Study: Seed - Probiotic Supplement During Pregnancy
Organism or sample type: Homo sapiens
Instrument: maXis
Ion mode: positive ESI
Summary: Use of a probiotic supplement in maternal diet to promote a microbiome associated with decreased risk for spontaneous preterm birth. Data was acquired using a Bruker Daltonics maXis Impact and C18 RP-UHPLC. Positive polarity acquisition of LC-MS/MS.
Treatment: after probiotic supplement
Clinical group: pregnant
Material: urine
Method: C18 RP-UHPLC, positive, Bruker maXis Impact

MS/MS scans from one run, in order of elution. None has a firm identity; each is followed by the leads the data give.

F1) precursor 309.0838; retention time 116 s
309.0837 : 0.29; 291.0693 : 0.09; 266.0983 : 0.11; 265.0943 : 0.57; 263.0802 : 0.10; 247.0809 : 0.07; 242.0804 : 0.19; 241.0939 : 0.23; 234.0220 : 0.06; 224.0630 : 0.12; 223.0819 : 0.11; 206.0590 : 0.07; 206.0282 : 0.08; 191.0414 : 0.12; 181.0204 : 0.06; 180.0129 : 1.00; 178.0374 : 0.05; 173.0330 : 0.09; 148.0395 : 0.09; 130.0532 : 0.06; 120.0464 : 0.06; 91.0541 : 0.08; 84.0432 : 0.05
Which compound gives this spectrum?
Mass differences fit CO2 to 265.0943, C3H2O3 to 223.0819. Ranked ion formulas (unconfirmed): C12H13N4O6+, score 0.15.

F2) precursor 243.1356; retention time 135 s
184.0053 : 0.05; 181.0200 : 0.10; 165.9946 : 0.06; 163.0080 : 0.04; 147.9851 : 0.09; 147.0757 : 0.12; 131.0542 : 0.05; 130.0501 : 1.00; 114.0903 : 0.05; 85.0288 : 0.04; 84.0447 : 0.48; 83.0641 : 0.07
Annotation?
Composition C11H19N2O4+; not identified further. Class: Carboxylic acids and derivatives. A better scan would help confirm this. (p = 0.95).
Fragment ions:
- 130.0501 = C5H8NO3+
- 85.0288 = C4H5O2+
- 84.0447 = C4H6NO+

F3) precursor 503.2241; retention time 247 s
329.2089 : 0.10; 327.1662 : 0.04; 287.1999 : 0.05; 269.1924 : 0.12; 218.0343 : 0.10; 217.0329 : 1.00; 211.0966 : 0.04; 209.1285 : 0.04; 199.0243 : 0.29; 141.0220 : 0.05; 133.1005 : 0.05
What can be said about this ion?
Ranked ion formulas (unconfirmed): C20H36N2NaO11+, score 0.12; C26H35N2O6S+, score 0.08.

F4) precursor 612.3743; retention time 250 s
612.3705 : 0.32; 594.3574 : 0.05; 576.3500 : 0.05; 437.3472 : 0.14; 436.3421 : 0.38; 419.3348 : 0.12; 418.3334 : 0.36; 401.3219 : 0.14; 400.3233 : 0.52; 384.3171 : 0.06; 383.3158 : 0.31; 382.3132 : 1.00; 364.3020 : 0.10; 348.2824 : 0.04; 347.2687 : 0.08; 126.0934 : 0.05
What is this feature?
Likely formula C32H53NO10 ([M+H]+, ion C32H54NO10+). Class: Steroids and steroid derivatives. (p = 0.87).
Fragment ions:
- 418.3334 = C26H44NO3+
- 401.3219 = C30H41+
- 400.3233 = C26H42NO2+
- 382.3132 = C26H40NO+
- 364.3020 = C23H40O3+•
- 126.0934 = C7H12NO+

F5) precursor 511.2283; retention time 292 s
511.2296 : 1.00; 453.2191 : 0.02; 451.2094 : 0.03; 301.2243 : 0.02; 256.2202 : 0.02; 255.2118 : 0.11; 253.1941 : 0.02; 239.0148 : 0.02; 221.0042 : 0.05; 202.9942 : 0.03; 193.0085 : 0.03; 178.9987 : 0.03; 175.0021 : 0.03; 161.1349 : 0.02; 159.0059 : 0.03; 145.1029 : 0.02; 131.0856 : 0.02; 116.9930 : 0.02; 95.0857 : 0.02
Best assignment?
Mass differences fit C2H4O2 to 451.2094. Low-mass fragments fit 145.1029 C11H13+, 95.0857 C7H11+.
